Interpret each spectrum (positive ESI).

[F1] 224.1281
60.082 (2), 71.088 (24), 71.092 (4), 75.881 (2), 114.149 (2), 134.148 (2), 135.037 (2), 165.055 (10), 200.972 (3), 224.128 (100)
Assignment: Ion formula probably C12H18NO3+. This scan alone may not settle the call. Retention time: 3.8 min.

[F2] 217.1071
64.017 (5), 85.881 (5), 90.097 (5), 102.875 (4), 111.045 (20, C6H7O2+ (loss of C4H10O3)), 129.055 (6, C6H9O3+ (loss of C4H8O2)), 155.071 (33, C8H11O3+ (loss of C2H6O2)), 173.081 (57, C8H13O4+ (loss of C2H4O)), 217.107 (100, C10H17O5+ precursor)
Assignment: Tentatively Lactone G (AA-DEG), O=C1CCCCC(=O)OCCOCCO1 or a related isomer (C10H16O5, [M+H]+). (p = 0.64). Retention time: 3.9 min.
Chance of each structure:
Lactone G (AA-DEG), O=C1CCCCC(=O)OCCOCCO1 as [M+H]+, p=32%
bis(2-hydroxyethyl) hexanedioate, O=C(CCCCC(=O)OCCO)OCCO as [M+H-H2O]+, p=7%
6-[2-(2-hydroxyethoxy)ethoxy]-6-oxohexanoic acid, O=C(O)CCCCC(=O)OCCOCCO as [M+H-H2O]+, p=6%
something else, p=55%

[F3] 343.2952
82.017 (4), 166.798 (4), 213.797 (4), 240.232 (100, C15H30NO+ (loss of C4H9NO2)), 343.297 (22, C19H39N2O3+ precursor)
Assignment: Ion formula probably C19H39N2O3+. This scan alone may not settle the call. (p = 0.81). Retention time: 3.9 min.

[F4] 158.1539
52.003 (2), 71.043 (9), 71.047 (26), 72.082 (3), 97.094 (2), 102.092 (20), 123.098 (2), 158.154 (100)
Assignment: Ion formula probably C9H20NO+. This scan alone may not settle the call. Retention time: 4.0 min.

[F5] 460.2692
119.086 (24, C9H11+), 135.081 (3), 184.074 (3), 281.138 (7, C15H21O5+ (loss of C11H17NO)), 295.118 (3), 397.202 (1), 415.212 (79, C24H31O6+ (loss of C2H7N)), 460.269 (100, C26H38NO6+ precursor)
Assignment: Ion formula probably C26H38NO6+. (p = 0.59). Retention time: 4.1 min.

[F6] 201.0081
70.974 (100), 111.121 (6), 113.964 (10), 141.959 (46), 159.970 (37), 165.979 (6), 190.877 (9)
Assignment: Likely inorganic or metal-containing ion. (p = 0.65). Retention time: 4.1 min.

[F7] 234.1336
64.094 (4), 173.081 (7, C8H13O4+ (loss of C2H7NO)), 202.158 (5), 217.107 (100, C10H17O5+ (loss of NH3))
Assignment: [M+NH4]+ of C10H16O5; best candidate, uncertain: Lactone G (AA-DEG), O=C1CCCCC(=O)OCCOCCO1. This scan alone may not settle the call. (p = 0.53). Retention time: 4.3 min.
Chance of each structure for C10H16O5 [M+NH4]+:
Lactone G (AA-DEG), O=C1CCCCC(=O)OCCOCCO1, p=53%
something else, p=47%

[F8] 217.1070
60.983 (4), 111.045 (18, C6H7O2+ (loss of C4H10O3)), 129.915 (4), 150.045 (5), 155.071 (28, C8H11O3+ (loss of C2H6O2)), 173.081 (57, C8H13O4+ (loss of C2H4O)), 217.107 (100, C10H17O5+ precursor)
Assignment: Tentatively Lactone G (AA-DEG), O=C1CCCCC(=O)OCCOCCO1 or a related isomer (C10H16O5, [M+H]+). (p = 0.64). Retention time: 4.6 min.
Chance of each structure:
Lactone G (AA-DEG), O=C1CCCCC(=O)OCCOCCO1 as [M+H]+, p=32%
bis(2-hydroxyethyl) hexanedioate, O=C(CCCCC(=O)OCCO)OCCO as [M+H-H2O]+, p=7%
6-[2-(2-hydroxyethoxy)ethoxy]-6-oxohexanoic acid, O=C(O)CCCCC(=O)OCCOCCO as [M+H-H2O]+, p=6%
something else, p=55%

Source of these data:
Acquired on: Q Exactive
Run type: standard
Material: lipid standard mix
Data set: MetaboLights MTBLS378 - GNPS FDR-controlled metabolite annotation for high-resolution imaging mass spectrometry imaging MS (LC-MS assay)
Keywords: GNPS Metabolomics MetaboLights
MassIVE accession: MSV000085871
